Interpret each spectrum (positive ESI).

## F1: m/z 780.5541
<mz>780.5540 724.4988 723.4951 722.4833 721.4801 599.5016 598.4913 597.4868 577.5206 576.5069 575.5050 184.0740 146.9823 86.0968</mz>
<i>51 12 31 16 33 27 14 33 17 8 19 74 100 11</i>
<annotation>"C42H80NNaO8P+ (precursor)" "" "C39H73NaO8P+ loss of C3H7N" "" "C39H71NaO8P+ loss of C3H9N" "" "" "" "" "" "" "" "C2H5NaO4P+" "C5H12N+"</annotation>
Call: A weak lead: PC 34:2, C42H80NO8P, [M+Na]+. Estimated probability 0.51. Elutes at 9.7 min.

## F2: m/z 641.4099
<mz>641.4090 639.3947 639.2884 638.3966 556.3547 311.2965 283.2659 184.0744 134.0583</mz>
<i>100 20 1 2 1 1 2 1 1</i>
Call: Tentative formulas, best first: C31H61O13+ 0.17. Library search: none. Elutes at 8.3 min.

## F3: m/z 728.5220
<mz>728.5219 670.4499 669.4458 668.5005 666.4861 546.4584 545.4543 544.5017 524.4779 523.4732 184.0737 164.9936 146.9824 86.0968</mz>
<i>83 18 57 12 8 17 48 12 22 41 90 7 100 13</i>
<annotation>"C38H76NNaO8P+ (precursor)" "" "C35H67NaO8P+ loss of C3H9N" "C36H72NNaO6P+ loss of C2H4O2" "" "" "C33H62NaO4+ loss of C5H14NO4P" "" "" "" "" "C2H7NaO5P+" "C2H5NaO4P+" "C5H12N+"</annotation>
Call: Ion formula probably C38H76NNaO8P+. Class: Glycerophospholipids. Estimated probability 0.75. Elutes at 9.0 min.

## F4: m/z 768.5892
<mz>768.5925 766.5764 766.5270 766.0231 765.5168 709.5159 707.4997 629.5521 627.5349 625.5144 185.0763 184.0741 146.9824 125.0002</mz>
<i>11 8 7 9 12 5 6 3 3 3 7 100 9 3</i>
<annotation>"C44H83NO7P+ (precursor)" "" "" "" "" "C41H74O7P+ loss of C3H9N" "" "" "" "" "" "C5H15NO4P+" "" ""</annotation>
Call: Likely the lipid PC O-36:4 (C44H82NO7P, [M+H]+). A better scan would help confirm this. Estimated probability 0.80. Elutes at 8.7 min.

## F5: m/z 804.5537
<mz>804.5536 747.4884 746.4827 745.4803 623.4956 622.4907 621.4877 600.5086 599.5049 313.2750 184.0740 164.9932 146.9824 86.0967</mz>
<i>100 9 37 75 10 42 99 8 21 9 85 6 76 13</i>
<annotation>"C44H80NNaO8P+ (precursor)" "" "" "C41H71NaO8P+ loss of C3H9N" "" "" "" "" "" "C19H37O3+" "" "C2H7NaO5P+" "C2H5NaO4P+" "C5H12N+"</annotation>
Call: A weak lead: PC 36:4, C44H80NO8P, [M+Na]+. Estimated probability 0.61. Elutes at 9.0 min.

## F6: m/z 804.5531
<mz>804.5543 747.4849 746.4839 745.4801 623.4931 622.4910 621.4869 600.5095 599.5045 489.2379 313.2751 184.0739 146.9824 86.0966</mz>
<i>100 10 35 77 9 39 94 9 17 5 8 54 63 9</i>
<annotation>"C44H80NNaO8P+ (precursor)" "" "" "C41H71NaO8P+ loss of C3H9N" "" "" "" "" "" "C25H39NaO6P+" "C19H37O3+" "" "C2H5NaO4P+" "C5H12N+"</annotation>
Call: A weak lead: PC 36:4, C44H80NO8P, [M+Na]+. Estimated probability 0.61. Elutes at 9.0 min.

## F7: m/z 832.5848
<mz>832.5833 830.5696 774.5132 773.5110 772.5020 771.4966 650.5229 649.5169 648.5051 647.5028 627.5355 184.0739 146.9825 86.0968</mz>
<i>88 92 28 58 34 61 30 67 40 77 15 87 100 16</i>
<annotation>"C48H83NO8P+ (precursor)" "" "" "C45H74O8P+ loss of C3H9N" "C45H73O8P+•" "" "" "C36H74O7P+ loss of C12H9NO" "" "" "C41H71O4+" "C5H15NO4P+" "" "C5H12N+"</annotation>
Call: Ion formula probably C48H83NO8P+. A better scan would help confirm this. Estimated probability 0.89. Elutes at 9.2 min.

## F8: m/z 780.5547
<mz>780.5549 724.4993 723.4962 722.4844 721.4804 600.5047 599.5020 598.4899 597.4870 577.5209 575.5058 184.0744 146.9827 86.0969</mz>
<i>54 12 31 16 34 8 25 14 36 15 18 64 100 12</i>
<annotation>"C42H80NNaO8P+ (precursor)" "" "C39H73NaO8P+ loss of C3H7N" "" "C39H71NaO8P+ loss of C3H9N" "" "" "" "" "" "C37H67O4+" "" "C2H5NaO4P+" "C5H12N+"</annotation>
Call: A weak lead: PC 34:2, C42H80NO8P, [M+Na]+. Estimated probability 0.52. Elutes at 9.6 min.

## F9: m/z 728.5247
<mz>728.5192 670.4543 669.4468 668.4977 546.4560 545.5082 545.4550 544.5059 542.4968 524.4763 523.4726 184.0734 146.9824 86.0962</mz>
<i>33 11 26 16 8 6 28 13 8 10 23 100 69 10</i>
<annotation>"C38H76NNaO8P+ (precursor)" "" "C35H67NaO8P+ loss of C3H9N" "C36H72NNaO6P+ loss of C2H4O2" "" "" "" "C34H67NNaO2+ loss of C4H9O6P" "" "" "" "" "C2H5NaO4P+" "C5H12N+"</annotation>
Call: Ion formula probably C38H76NNaO8P+. Class: Glycerophospholipids. Estimated probability 0.75. Elutes at 8.9 min.

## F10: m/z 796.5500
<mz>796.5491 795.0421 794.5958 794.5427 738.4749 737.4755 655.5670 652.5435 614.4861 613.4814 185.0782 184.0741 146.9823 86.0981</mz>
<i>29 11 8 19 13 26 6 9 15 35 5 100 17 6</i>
<annotation>"C42H80NNaO9P+ (precursor)" "" "" "" "" "C39H71NaO9P+ loss of C3H9N" "C41H76NaO4+ loss of CH4NO5P" "" "" "" "" "" "C2H5NaO4P+" ""</annotation>
Call: Ion formula probably C42H80NNaO9P+. Estimated probability 0.64. Elutes at 8.9 min.

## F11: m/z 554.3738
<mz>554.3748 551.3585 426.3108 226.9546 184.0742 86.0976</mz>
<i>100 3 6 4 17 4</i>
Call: Tentative formulas, best first: C27H58NO6P2+ 0.08. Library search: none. Elutes at 7.8 min.

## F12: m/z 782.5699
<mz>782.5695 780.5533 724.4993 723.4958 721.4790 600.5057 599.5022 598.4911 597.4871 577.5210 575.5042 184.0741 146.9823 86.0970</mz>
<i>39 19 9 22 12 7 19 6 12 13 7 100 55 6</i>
<annotation>"C44H81NO8P+ (precursor)" "" "" "C41H72O8P+ loss of C3H9N" "" "" "C39H67O4+ loss of C5H14NO4P" "" "" "C37H69O4+" "C37H67O4+" "C5H15NO4P+" "" "C5H12N+"</annotation>
Call: Ion formula probably C44H81NO8P+. Class: Glycerophospholipids. Estimated probability 0.70. Elutes at 9.4 min.

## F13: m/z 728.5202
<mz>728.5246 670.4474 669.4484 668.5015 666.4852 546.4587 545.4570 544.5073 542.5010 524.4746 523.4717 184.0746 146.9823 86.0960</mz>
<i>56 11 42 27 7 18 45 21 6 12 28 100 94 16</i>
<annotation>"C38H76NNaO8P+ (precursor)" "" "C35H67NaO8P+ loss of C3H9N" "C36H72NNaO6P+ loss of C2H4O2" "" "" "" "" "" "" "" "" "C2H5NaO4P+" "C5H12N+"</annotation>
Call: Ion formula probably C38H76NNaO8P+. Class: Glycerophospholipids. Estimated probability 0.75. Elutes at 9.0 min.

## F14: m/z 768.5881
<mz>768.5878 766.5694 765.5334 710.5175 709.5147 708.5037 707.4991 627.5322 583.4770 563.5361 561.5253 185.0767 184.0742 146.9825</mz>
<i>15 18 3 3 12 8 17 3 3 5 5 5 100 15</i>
<annotation>"C44H83NO7P+ (precursor)" "" "" "" "C41H74O7P+ loss of C3H9N" "" "" "" "" "" "C37H69O3+" "" "C5H15NO4P+" ""</annotation>
Call: Likely the lipid PC O-36:4 (C44H82NO7P, [M+H]+). A better scan would help confirm this. Estimated probability 0.87. Elutes at 8.9 min.

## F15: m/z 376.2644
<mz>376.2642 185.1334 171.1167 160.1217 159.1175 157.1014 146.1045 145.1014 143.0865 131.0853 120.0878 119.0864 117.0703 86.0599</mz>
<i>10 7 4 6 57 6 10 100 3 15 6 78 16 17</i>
<annotation>"C26H34NO+ (precursor)" "C14H17+ loss of C12H17NO" "" "" "C12H15+" "C12H13+" "" "C11H13+" "" "C10H11+" "" "C9H11+" "C9H9+" "C4H8NO+"</annotation>
Call: Likely formula C26H33NO ([M+H]+, ion C26H34NO+). Estimated probability 0.88. Elutes at 7.5 min.

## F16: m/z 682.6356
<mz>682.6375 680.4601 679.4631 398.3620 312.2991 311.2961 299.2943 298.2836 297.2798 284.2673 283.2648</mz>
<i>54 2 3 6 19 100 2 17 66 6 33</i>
<annotation>"C42H84NO5+ (precursor)" "" "" "C24H48NO3+" "" "C20H39O2+" "" "" "C19H37O2+" "" "C18H35O2+"</annotation>
Call: Ion formula probably C42H84NO5+. Estimated probability 0.64. Elutes at 9.3 min.
Candidates for C42H83NO5 [M+H]+, with the chance of each: 30% CCCCCCCCCCCCCCCCCC(=O)OCCN(CCO)CCOC(=O)CCCCCCCCCCCCCCCCC | 70% none of these

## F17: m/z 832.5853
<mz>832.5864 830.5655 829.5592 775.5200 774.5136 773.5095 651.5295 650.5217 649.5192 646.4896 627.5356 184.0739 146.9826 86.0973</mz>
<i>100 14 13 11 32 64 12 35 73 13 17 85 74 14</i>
<annotation>"C46H84NNaO8P+ (precursor)" "" "" "" "" "C43H75NaO8P+ loss of C3H9N" "" "" "" "" "" "" "C2H5NaO4P+" "C5H12N+"</annotation>
Call: Ion formula probably C46H84NNaO8P+. Class: Glycerophospholipids. Estimated probability 0.61. Elutes at 8.9 min.

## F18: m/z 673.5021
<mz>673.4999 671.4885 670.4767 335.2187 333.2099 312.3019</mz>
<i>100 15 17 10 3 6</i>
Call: Ion formula probably C39H70NaO7+. A better scan would help confirm this. Elutes at 9.8 min.

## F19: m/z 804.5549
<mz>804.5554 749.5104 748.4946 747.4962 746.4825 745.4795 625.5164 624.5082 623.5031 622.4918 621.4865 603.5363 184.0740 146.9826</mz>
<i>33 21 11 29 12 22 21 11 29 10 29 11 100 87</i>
<annotation>"C46H79NO8P+ (precursor)" "C43H74O8P+ loss of C3H5N" "C42H71NO8P+ loss of C4H8" "C43H72O8P+ loss of C3H7N" "" "C43H70O8P+ loss of C3H9N" "" "" "" "" "" "C39H71O4+" "C5H15NO4P+" ""</annotation>
Call: Likely formula C46H78NO8P ([M+H]+, ion C46H79NO8P+). Class: Glycerophospholipids. A better scan would help confirm this. Estimated probability 0.84. Elutes at 9.6 min.

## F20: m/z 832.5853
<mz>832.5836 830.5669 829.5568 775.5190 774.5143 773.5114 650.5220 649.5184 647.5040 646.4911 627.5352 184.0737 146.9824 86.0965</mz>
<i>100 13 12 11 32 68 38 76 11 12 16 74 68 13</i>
<annotation>"C46H84NNaO8P+ (precursor)" "" "" "" "" "C43H75NaO8P+ loss of C3H9N" "" "" "" "" "" "" "C2H5NaO4P+" "C5H12N+"</annotation>
Call: Ion formula probably C46H84NNaO8P+. Class: Glycerophospholipids. Estimated probability 0.61. Elutes at 8.9 min.

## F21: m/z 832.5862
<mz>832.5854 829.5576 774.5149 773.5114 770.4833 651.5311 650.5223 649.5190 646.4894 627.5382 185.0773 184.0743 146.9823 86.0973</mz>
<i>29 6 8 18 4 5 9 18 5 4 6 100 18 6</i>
<annotation>"C46H84NNaO8P+ (precursor)" "" "" "C43H75NaO8P+ loss of C3H9N" "" "" "" "" "" "C41H71O4+" "" "" "C2H5NaO4P+" "C5H12N+"</annotation>
Call: Ion formula probably C46H84NNaO8P+. Class: Glycerophospholipids. Estimated probability 0.61. Elutes at 8.7 min.

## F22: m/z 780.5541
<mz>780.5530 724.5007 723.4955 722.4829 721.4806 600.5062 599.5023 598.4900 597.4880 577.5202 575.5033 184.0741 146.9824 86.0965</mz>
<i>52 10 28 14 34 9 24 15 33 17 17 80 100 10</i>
<annotation>"C42H80NNaO8P+ (precursor)" "" "C39H73NaO8P+ loss of C3H7N" "" "C39H71NaO8P+ loss of C3H9N" "" "" "" "" "" "" "" "C2H5NaO4P+" "C5H12N+"</annotation>
Call: A weak lead: PC 34:2, C42H80NO8P, [M+Na]+. Estimated probability 0.51. Elutes at 9.7 min.

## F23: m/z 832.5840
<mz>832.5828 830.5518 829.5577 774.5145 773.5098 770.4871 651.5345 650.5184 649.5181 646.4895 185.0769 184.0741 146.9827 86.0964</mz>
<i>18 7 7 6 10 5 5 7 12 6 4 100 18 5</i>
<annotation>"C46H84NNaO8P+ (precursor)" "" "" "" "C43H75NaO8P+ loss of C3H9N" "" "" "" "" "" "" "" "C2H5NaO4P+" "C5H12N+"</annotation>
Call: Ion formula probably C46H84NNaO8P+. Class: Glycerophospholipids. Estimated probability 0.61. Elutes at 8.4 min.

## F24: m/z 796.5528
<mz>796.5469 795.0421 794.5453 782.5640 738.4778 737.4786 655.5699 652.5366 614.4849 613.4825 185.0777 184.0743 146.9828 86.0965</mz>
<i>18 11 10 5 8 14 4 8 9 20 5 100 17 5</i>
<annotation>"C42H80NNaO9P+ (precursor)" "" "" "" "" "" "" "" "" "" "" "" "C2H5NaO4P+" "C5H12N+"</annotation>
Call: Ion formula probably C42H80NNaO9P+. Estimated probability 0.64. Elutes at 9.0 min.

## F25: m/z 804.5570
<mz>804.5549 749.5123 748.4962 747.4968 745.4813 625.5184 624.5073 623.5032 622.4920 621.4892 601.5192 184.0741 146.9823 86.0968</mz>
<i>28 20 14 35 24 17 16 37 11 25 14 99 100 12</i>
<annotation>"C46H79NO8P+ (precursor)" "C43H74O8P+ loss of C3H5N" "C42H71NO8P+ loss of C4H8" "C43H72O8P+ loss of C3H7N" "C43H70O8P+ loss of C3H9N" "" "" "" "" "" "C39H69O4+" "C5H15NO4P+" "" "C5H12N+"</annotation>
Call: Ion formula probably C46H79NO8P+. Class: Glycerophospholipids. A better scan would help confirm this. Estimated probability 0.87. Elutes at 9.6 min.

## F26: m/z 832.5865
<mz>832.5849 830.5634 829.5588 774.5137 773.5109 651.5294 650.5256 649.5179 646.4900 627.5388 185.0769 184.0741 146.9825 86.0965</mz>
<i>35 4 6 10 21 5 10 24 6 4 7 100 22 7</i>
<annotation>"C46H84NNaO8P+ (precursor)" "" "" "" "C43H75NaO8P+ loss of C3H9N" "" "" "" "" "" "" "" "C2H5NaO4P+" "C5H12N+"</annotation>
Call: Ion formula probably C46H84NNaO8P+. Class: Glycerophospholipids. Estimated probability 0.61. Elutes at 8.7 min.

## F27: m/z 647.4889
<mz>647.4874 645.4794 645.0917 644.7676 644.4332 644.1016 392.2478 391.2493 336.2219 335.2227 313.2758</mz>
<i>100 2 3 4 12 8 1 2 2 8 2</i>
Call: Ion formula probably C37H68NaO7+. A better scan would help confirm this. Elutes at 9.8 min.

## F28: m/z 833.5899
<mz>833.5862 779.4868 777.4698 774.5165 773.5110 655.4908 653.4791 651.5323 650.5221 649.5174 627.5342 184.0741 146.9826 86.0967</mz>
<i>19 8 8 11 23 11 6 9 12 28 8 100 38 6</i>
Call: A weak lead: PC 40:7, C48H82NO8P, [M+H]+. What was isolated is the M+1 isotope of that ion. Estimated probability 0.58. Elutes at 8.5 min.

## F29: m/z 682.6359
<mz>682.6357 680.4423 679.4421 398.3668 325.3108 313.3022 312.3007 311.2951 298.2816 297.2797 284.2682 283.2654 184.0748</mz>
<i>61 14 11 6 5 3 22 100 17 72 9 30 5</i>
<annotation>"C42H84NO5+ (precursor)" "" "" "" "C21H41O2+" "" "" "C20H39O2+" "" "C19H37O2+" "" "" ""</annotation>
Call: Ion formula C42H84NO5+; adduct and structure open. Class: Fatty Acyls. A better scan would help confirm this. Estimated probability 0.92. Elutes at 8.8 min.

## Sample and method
Species: Mus musculus
Mass spectrometer: impact
Preparation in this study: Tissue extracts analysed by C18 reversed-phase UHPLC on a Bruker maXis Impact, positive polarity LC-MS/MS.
Run details: treatment: Candida colonization; material: uterus; method: C18 RP-UHPLC positive maXis Impact
